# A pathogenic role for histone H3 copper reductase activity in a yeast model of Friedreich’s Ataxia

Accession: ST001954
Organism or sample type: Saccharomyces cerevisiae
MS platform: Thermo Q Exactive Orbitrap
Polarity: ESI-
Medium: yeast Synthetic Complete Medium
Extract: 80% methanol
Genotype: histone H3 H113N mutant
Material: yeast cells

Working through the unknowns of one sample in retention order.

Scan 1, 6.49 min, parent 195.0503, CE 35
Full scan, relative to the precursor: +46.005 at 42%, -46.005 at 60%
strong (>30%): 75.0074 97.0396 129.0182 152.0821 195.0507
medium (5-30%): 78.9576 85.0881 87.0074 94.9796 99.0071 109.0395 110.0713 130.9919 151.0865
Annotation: Tentative composition C6H11O7-.

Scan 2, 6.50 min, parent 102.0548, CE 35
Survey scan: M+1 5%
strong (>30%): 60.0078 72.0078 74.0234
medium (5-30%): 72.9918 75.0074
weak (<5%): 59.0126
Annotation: Neutral losses: C2H4 to 74.0234, C3H6 to 60.0078.

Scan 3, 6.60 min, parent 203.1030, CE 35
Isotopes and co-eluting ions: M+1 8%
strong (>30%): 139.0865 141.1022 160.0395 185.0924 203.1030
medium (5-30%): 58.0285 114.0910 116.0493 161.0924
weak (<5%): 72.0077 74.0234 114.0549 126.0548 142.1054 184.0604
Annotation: Neutral losses: H2O to 185.0924, CH2O2 + H2O to 139.0865.
